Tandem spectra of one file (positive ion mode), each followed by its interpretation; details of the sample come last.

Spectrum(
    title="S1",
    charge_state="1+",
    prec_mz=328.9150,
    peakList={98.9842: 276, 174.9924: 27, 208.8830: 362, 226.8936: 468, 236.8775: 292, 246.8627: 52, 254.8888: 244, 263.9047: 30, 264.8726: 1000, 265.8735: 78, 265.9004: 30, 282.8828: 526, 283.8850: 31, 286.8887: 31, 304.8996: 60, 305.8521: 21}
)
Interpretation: Likely inorganic or metal-containing ion. Estimated probability 0.80. tR 710 s.

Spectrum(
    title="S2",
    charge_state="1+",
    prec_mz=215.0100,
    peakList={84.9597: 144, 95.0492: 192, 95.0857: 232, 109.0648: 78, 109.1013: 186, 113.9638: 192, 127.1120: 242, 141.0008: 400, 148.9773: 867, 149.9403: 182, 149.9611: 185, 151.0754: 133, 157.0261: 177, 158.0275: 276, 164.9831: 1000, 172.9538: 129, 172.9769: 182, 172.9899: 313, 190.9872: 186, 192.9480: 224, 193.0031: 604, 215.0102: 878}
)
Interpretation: Unknown. tR 715 s.

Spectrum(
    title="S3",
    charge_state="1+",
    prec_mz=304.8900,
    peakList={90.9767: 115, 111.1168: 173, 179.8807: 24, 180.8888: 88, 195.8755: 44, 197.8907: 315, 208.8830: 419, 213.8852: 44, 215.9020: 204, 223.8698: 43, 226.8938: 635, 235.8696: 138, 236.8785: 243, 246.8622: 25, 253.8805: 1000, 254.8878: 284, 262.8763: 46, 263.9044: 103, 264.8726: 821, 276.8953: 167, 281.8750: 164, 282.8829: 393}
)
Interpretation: Likely inorganic or metal-containing ion. Estimated probability 0.80. tR 715 s.

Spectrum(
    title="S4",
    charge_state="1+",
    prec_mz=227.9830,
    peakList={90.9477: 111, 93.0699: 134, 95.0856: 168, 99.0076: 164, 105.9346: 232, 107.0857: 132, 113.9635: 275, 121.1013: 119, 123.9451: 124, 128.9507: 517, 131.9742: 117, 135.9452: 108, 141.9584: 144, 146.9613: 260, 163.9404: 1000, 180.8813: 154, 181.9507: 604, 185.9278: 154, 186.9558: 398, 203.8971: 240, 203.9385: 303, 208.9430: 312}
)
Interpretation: Unassigned. tR 720 s.

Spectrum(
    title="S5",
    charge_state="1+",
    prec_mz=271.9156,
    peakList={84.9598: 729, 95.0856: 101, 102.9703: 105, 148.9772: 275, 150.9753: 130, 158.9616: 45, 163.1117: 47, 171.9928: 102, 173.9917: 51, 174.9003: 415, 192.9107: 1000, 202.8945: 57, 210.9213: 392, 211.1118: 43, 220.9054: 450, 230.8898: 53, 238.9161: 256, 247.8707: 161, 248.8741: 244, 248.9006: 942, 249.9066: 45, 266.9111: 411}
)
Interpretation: Likely inorganic or metal-containing ion. Estimated probability 0.80. tR 719 s.

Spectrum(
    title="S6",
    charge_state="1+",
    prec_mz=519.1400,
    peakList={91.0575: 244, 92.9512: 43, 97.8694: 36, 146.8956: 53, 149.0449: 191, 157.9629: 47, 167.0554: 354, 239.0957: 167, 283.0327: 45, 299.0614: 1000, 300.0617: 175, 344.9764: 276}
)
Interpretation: Likely siloxane background ion. Estimated probability 0.95. tR 708 s.

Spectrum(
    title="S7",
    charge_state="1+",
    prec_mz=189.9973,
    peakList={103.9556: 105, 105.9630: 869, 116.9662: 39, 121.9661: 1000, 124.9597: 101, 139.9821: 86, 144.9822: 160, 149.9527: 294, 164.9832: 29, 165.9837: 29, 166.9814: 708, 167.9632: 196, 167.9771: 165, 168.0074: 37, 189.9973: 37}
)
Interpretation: Likely inorganic or metal-containing ion. Estimated probability 0.80. tR 709 s.

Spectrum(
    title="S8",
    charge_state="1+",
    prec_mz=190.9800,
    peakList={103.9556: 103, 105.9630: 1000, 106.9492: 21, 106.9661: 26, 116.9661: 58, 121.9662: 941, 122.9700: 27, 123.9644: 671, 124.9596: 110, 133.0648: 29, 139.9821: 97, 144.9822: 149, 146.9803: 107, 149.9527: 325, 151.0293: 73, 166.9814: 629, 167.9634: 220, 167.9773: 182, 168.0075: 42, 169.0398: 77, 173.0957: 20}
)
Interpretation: Likely inorganic or metal-containing ion. Estimated probability 0.80. tR 714 s.

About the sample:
Mass spectrometer: Q Exactive
Run type: blank
Title: ONR RatStudy
Repository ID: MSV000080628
